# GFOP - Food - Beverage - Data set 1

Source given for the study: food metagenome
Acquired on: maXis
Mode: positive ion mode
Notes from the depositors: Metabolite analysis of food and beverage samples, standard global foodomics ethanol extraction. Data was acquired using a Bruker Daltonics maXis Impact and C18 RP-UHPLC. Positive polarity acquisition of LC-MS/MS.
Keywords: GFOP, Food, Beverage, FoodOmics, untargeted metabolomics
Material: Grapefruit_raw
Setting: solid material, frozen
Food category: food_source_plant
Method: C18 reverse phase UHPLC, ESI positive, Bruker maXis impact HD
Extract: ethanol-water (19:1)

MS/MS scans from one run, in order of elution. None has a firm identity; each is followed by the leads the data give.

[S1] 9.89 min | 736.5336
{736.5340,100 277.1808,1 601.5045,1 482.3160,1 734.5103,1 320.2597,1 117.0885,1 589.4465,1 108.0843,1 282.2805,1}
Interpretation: Composition C40H75NNaO9+; not identified further. This ion alone may not settle the call.

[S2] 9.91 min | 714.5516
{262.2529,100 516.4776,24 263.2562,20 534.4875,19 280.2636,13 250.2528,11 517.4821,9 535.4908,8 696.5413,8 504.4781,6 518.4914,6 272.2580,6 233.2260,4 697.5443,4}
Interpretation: A weak lead: HexCer 34:2;O3, C40H75NO9, [M+H]+.
Peak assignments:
233.2260 C17H29+
250.2528 C17H32N+
262.2529 C18H32N+
272.2580 C16H34NO2+
280.2636 C18H34NO+
504.4781 C33H62NO2+
516.4776 C34H62NO2+
518.4914 C34H64NO2+
534.4875 C34H64NO3+
696.5413 C40H74NO8+

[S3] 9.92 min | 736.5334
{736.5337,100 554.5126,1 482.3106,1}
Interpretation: A weak lead: HexCer 34:2;O3, C40H75NO9, [M+Na]+. This ion alone may not settle the call.
Peak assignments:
554.5126 C34H68NO4+
736.5337 C40H75NNaO9+ precursor

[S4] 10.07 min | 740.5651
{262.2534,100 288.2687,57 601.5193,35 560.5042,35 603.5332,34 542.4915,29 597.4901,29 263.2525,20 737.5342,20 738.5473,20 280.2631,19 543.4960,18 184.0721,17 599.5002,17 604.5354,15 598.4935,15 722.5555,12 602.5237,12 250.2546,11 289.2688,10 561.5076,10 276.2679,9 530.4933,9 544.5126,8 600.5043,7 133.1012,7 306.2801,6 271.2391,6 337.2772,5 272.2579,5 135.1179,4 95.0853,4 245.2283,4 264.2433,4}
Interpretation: C42H78NO9+; most likely C42H77NO9 as [M+H]+. No structure assigned.
Peak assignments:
95.0853 C7H11+
133.1012 C10H13+
184.0721 C9H12O4+•
262.2534 C18H32N+
272.2579 C16H34NO2+
276.2679 C19H34N+
280.2631 C18H34NO+
288.2687 C20H34N+
306.2801 C20H36NO+
530.4933 C35H64NO2+
542.4915 C36H64NO2+
560.5042 C36H66NO3+
598.4935 C39H66O4+•
601.5193 C39H69O4+
603.5332 C39H71O4+
722.5555 C42H76NO8+

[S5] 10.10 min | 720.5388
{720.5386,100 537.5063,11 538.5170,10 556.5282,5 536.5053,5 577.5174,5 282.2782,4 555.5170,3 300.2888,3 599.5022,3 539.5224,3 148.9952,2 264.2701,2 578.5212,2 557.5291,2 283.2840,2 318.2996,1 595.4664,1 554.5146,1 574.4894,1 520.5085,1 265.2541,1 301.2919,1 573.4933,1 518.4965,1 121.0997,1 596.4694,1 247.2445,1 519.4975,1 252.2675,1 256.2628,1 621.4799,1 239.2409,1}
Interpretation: Ion formula probably C40H75NNaO8+. A better scan would help confirm this.

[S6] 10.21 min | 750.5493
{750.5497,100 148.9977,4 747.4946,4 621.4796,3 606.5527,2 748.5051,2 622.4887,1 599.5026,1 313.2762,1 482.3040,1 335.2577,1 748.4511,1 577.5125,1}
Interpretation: Composition C41H77NNaO9+; not identified further. This ion alone may not settle the call.

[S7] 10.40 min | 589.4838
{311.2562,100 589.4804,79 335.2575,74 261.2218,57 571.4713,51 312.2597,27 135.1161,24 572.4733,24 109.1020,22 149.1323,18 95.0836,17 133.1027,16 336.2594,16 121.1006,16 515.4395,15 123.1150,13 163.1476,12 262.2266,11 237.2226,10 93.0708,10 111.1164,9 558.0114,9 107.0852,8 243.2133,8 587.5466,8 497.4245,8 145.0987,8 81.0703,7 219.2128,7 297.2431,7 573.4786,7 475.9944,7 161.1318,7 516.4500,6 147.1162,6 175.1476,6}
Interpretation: Ion formula probably C37H65O5+. A better scan would help confirm this.
Peak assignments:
81.0703 C6H9+
93.0708 C7H9+
107.0852 C8H11+
109.1020 C8H13+
111.1164 C8H15+
121.1006 C9H13+
135.1161 C10H15+
147.1162 C11H15+
149.1323 C11H17+
161.1318 C12H17+
163.1476 C12H19+
175.1476 C13H19+
261.2218 C18H29O+
297.2431 C18H33O3+
335.2575 C21H35O3+
571.4713 C37H63O4+
589.4804 C37H65O5+ precursor

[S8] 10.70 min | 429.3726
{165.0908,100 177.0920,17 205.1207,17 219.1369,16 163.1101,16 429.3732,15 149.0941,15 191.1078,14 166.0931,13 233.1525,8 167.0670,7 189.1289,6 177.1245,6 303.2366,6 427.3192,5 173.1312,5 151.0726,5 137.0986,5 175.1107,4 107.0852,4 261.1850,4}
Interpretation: Composition C29H49O2+; not identified further. A better scan would help confirm this.
Peak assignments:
107.0852 C8H11+
165.0908 C10H13O2+
177.0920 C11H13O2+
261.1850 C17H25O2+
429.3732 C29H49O2+ precursor

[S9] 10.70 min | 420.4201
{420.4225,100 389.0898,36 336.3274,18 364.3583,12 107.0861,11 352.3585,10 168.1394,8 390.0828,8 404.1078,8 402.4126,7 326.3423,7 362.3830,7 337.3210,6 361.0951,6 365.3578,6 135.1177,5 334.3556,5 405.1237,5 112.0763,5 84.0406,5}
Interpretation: Neutral losses: C4H8 to 364.3583, C5H8 to 352.3585. Small ions: 112.0763 C6H10NO+, 107.0861 C8H11+.

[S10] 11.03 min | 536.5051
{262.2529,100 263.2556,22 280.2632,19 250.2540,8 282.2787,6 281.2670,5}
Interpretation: A weak lead: Cer 34:2;O2, C34H65NO3, [M+H]+.
Peak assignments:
262.2529 C18H32N+
280.2632 C18H34NO+
282.2787 C18H36NO+

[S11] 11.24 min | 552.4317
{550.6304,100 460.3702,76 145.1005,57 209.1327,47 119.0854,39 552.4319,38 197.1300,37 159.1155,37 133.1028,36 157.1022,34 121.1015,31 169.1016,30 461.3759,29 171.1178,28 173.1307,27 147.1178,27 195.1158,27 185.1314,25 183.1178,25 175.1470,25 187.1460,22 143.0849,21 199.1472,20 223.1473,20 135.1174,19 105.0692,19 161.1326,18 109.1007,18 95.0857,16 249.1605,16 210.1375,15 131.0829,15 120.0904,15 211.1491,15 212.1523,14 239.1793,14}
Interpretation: Small ions: 169.1016 C13H13+, 161.1326 C12H17+, 135.1174 C10H15+, 121.1015 C9H13+, 119.0854 C9H11+, 109.1007 C8H13+, 95.0857 C7H11+.

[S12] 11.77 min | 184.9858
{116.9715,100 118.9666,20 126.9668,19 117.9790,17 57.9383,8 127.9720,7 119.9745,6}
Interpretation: Reads as inorganic or metal-containing ion.

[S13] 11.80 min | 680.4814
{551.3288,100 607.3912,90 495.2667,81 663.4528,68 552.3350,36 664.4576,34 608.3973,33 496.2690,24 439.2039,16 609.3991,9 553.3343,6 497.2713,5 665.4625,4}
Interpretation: Likely Tris(2,4-di-tert-butylphenyl)phosphate, CC(C)(C)c1ccc(OP(=O)(Oc2ccc(C(C)(C)C)cc2C(C)(C)C)Oc2ccc(C(C)(C)C)cc2C(C)(C)C)c(C(C)(C)C)c1 (C42H63O4P, [M+NH4]+). Class: Organic phosphoric acids and derivatives.
Peak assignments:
439.2039 C26H32O4P+
495.2667 C30H40O4P+
551.3288 C34H48O4P+
607.3912 C38H56O4P+
663.4528 C42H64O4P+
Structure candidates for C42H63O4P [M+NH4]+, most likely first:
Tris(2,4-di-tert-butylphenyl)phosphate, CC(C)(C)c1ccc(OP(=O)(Oc2ccc(C(C)(C)C)cc2C(C)(C)C)Oc2ccc(C(C)(C)C)cc2C(C)(C)C)c(C(C)(C)C)c1 0.80
something else 0.20

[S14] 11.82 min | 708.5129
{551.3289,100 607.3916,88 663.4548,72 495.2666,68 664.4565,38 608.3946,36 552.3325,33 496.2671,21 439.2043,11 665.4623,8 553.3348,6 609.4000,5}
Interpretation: Candidate ion formulas, none certain: C51H66NO+ (52% of fragment height). Neutral losses: C2H7N to 663.4548.

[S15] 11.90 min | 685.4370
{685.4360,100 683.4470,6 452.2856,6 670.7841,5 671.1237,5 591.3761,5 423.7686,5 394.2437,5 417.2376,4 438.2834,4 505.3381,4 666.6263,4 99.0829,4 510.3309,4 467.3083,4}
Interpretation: Ion formula probably C42H63NaO4P+. This ion alone may not settle the call.

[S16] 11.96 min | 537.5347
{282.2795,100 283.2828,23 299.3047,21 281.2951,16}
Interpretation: [M+H]+ of C34H68N2O2; a weak lead is N-[2-(hexadecanoylamino)ethyl]hexadecanamide, CCCCCCCCCCCCCCCC(=O)NCCNC(=O)CCCCCCCCCCCCCCC or something close to it.
Peak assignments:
281.2951 C18H37N2+
282.2795 C18H36NO+
299.3047 C18H39N2O+
Structure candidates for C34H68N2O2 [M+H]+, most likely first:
N-[2-(hexadecanoylamino)ethyl]hexadecanamide, CCCCCCCCCCCCCCCC(=O)NCCNC(=O)CCCCCCCCCCCCCCC 0.68
something else 0.32
